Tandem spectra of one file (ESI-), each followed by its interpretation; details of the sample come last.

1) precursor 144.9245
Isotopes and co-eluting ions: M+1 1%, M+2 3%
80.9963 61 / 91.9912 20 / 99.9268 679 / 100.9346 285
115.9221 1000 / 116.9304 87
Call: Reads as inorganic or metal-containing ion. Estimated probability 0.80. It comes off at 3.2 min. Energy setting: 53.

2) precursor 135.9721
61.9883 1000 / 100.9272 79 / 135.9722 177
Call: Reads as inorganic or metal-containing ion. This scan alone may not settle the call. Estimated probability 0.78. The spectrum may be mixed. It comes off at 3.2 min. Energy setting: 53.

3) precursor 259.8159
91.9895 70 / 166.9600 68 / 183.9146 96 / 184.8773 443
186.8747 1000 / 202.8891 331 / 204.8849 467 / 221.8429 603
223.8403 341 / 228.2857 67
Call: Reads as inorganic or metal-containing ion. Estimated probability 0.80. It comes off at 3.1 min. Energy setting: 53.

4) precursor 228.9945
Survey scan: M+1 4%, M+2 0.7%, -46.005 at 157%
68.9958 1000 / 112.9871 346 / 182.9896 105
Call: Ion formula C4H3F6O4-; adduct and structure open. Estimated probability 0.99. It comes off at 2.4 min. Energy setting: 53.
Peak assignments: 182.9896: C3HF6O2-; 68.9958: CF3-

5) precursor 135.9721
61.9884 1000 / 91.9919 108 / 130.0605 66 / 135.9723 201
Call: Reads as inorganic or metal-containing ion. This scan alone may not settle the call. Estimated probability 0.78. The spectrum may be mixed. It comes off at 2.3 min. Energy setting: 53.

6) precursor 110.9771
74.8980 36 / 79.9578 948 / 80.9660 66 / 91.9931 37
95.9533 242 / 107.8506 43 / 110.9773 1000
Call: Reads as inorganic or metal-containing ion. Estimated probability 0.80. It comes off at 2.9 min. Energy setting: 53.

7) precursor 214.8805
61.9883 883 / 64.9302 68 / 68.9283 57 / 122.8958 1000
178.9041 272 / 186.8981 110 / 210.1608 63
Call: Reads as inorganic or metal-containing ion. Estimated probability 0.80. It comes off at 3.2 min. Energy setting: 53.

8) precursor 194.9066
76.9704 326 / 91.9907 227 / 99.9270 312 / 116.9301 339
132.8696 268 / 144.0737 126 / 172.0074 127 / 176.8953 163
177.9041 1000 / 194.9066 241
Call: Reads as inorganic or metal-containing ion. Estimated probability 0.80. It comes off at 2.5 min. Energy setting: 53.

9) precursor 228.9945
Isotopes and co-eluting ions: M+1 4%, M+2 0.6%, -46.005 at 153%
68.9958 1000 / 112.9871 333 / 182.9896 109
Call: Ion formula C4H3F6O4-; adduct and structure open. Estimated probability 0.99. It comes off at 2.7 min. Energy setting: 53.
Peak assignments: 182.9896: C3HF6O2-; 68.9958: CF3-

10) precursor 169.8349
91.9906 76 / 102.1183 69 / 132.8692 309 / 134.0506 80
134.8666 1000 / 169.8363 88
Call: Reads as inorganic or metal-containing ion. Estimated probability 0.80. It comes off at 3.0 min. Energy setting: 53.

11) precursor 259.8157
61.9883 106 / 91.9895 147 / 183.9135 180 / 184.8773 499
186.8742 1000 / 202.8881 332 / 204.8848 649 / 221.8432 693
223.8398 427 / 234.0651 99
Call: Reads as inorganic or metal-containing ion. Estimated probability 0.80. It comes off at 2.3 min. Energy setting: 53.

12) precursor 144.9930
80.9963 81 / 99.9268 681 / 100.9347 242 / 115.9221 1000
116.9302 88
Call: Reads as inorganic or metal-containing ion. Estimated probability 0.80. The spectrum may be mixed. It comes off at 2.6 min. Energy setting: 53.

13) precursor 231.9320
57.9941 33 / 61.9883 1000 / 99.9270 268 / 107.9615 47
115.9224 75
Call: Reads as inorganic or metal-containing ion. This scan alone may not settle the call. Estimated probability 0.78. It comes off at 2.5 min. Energy setting: 53.

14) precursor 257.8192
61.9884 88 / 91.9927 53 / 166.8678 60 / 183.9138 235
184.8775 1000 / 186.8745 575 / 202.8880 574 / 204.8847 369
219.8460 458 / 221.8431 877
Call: Reads as inorganic or metal-containing ion. Estimated probability 0.80. It comes off at 2.6 min. Energy setting: 53.

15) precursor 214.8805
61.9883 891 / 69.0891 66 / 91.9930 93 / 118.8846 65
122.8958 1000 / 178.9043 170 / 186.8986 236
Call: Reads as inorganic or metal-containing ion. Estimated probability 0.80. It comes off at 2.8 min. Energy setting: 53.

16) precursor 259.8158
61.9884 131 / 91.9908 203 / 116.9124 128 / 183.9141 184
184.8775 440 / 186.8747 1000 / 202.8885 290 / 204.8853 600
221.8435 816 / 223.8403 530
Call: Reads as inorganic or metal-containing ion. Estimated probability 0.80. It comes off at 2.7 min. Energy setting: 53.

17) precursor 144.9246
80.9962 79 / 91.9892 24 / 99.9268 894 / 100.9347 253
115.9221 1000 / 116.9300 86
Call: Reads as inorganic or metal-containing ion. Estimated probability 0.80. It comes off at 2.4 min. Energy setting: 53.

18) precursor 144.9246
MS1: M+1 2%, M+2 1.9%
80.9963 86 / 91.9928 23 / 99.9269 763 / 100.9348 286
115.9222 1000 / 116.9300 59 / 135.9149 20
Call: Reads as inorganic or metal-containing ion. Estimated probability 0.80. It comes off at 2.8 min. Energy setting: 53.

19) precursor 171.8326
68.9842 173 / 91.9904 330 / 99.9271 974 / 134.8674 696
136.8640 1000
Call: Reads as inorganic or metal-containing ion. Estimated probability 0.80. It comes off at 3.2 min. Energy setting: 53.

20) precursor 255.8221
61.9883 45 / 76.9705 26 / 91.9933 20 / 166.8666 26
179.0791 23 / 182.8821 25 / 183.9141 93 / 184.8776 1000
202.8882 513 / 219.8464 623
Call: Reads as inorganic or metal-containing ion. Estimated probability 0.80. It comes off at 3.0 min. Energy setting: 53.

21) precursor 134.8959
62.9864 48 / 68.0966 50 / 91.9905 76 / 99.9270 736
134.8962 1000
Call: Reads as inorganic or metal-containing ion. Estimated probability 0.65. The spectrum may be mixed. It comes off at 3.1 min. Energy setting: 53.

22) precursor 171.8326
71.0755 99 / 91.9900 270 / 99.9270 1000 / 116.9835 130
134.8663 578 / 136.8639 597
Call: Reads as inorganic or metal-containing ion. Estimated probability 0.80. It comes off at 2.3 min. Energy setting: 53.

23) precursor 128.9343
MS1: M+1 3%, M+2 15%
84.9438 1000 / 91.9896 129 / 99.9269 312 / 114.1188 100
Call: Reads as inorganic or metal-containing ion. This scan alone may not settle the call. Estimated probability 0.78. It comes off at 2.4 min. Energy setting: 53.

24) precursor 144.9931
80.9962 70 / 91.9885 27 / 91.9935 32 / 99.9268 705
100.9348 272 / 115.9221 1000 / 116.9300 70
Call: Reads as inorganic or metal-containing ion. Estimated probability 0.80. The spectrum may be mixed. It comes off at 3.1 min. Energy setting: 53.

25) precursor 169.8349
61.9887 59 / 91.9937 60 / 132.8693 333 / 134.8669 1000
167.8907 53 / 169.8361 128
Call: Reads as inorganic or metal-containing ion. Estimated probability 0.80. It comes off at 2.6 min. Energy setting: 53.

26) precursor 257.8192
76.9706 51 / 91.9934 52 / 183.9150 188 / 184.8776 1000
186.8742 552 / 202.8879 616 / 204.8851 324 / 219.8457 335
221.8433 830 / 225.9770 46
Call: Reads as inorganic or metal-containing ion. Estimated probability 0.80. It comes off at 3.0 min. Energy setting: 53.

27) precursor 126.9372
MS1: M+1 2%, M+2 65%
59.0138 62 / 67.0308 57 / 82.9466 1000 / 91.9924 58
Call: Reads as inorganic or metal-containing ion. This scan alone may not settle the call. Estimated probability 0.78. It comes off at 2.6 min. Energy setting: 53.

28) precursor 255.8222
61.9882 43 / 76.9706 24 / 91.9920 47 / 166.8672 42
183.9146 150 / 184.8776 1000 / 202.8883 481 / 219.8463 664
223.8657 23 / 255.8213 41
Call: Reads as inorganic or metal-containing ion. Estimated probability 0.80. It comes off at 2.6 min. Energy setting: 53.

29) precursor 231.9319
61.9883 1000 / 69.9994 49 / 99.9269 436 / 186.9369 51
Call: Reads as inorganic or metal-containing ion. This scan alone may not settle the call. Estimated probability 0.78. It comes off at 2.9 min. Energy setting: 53.

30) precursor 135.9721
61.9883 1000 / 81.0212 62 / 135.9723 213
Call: Reads as inorganic or metal-containing ion. This scan alone may not settle the call. Estimated probability 0.78. The spectrum may be mixed. It comes off at 2.7 min. Energy setting: 53.

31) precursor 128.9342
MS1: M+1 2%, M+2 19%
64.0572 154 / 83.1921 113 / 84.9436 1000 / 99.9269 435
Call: Reads as inorganic or metal-containing ion. This scan alone may not settle the call. Estimated probability 0.78. It comes off at 3.3 min. Energy setting: 53.

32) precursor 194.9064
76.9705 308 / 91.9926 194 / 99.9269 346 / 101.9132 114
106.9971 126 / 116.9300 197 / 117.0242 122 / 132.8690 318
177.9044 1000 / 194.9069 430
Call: Reads as inorganic or metal-containing ion. Estimated probability 0.80. It comes off at 3.2 min. Energy setting: 53.

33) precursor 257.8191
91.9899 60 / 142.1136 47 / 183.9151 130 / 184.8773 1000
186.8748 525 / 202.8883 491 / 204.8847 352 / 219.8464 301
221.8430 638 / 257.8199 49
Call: Reads as inorganic or metal-containing ion. Estimated probability 0.80. It comes off at 3.3 min. Energy setting: 53.

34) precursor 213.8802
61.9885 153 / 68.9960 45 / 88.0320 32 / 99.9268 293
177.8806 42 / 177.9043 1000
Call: Reads as inorganic or metal-containing ion. Estimated probability 0.80. It comes off at 3.0 min. Energy setting: 53.

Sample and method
Instrument: Thermo Q Exactive Orbitrap
This injection: run type: blank
Data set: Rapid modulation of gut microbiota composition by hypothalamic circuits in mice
